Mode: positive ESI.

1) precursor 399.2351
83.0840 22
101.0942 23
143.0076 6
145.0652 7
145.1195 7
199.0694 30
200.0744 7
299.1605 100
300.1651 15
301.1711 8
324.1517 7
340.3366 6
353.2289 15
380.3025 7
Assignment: Neutral losses: CH2O2 to 353.2289. Small ions: 83.0840 C6H11+. No formula scored well. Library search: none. tR 8.5 min.

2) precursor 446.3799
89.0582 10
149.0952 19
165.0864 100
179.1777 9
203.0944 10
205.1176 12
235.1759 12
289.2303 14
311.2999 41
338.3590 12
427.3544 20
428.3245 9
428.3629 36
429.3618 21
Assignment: Small ions: 89.0582 C4H9O2+. No formula scored well. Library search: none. tR 8.1 min.

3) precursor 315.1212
107.0472 14
121.0634 18 C8H9O+
132.0785 11
133.0629 100 C9H9O+
134.0688 28
147.0845 12
150.0632 9
157.0649 19
175.0754 18
195.0623 9
221.0807 30 C12H13O4+ loss of C6H6O
251.1037 28 C17H15O2+ loss of CH2O2 + H2O
269.1153 33 C17H17O3+ loss of CH2O2
297.1082 18 C18H17O4+ loss of H2O
Assignment: Tentative composition C18H19O5+. (p = 0.55). tR 2.9 min.
Candidates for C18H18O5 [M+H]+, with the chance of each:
  5-Hydroxyenterolactone, O=C1OCC(Cc2cccc(O)c2)C1Cc1cc(O)cc(O)c1: 0.06
  4-Hydroxyenterolactone, O=C1OCC(Cc2cccc(O)c2)C1Cc1ccc(O)c(O)c1: 0.04
  3-hydroxy-3,4-bis[(3-hydroxyphenyl)methyl]oxolan-2-one, O=C1OCC(Cc2cccc(O)c2)C1(O)Cc1cccc(O)c1: 0.04
  none of these: 0.86

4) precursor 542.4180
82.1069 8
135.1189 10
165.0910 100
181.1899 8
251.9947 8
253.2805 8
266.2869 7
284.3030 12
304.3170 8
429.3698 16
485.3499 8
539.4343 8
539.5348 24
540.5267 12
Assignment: No formula scored well. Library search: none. tR 9.6 min.

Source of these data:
Source: Homo sapiens
Instrument: maXis
Study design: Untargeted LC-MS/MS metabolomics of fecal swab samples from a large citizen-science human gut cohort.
Clinical group: healthy
Extract: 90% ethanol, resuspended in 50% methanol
Material: feces
Data set: AmericanGut3K dataset
Repository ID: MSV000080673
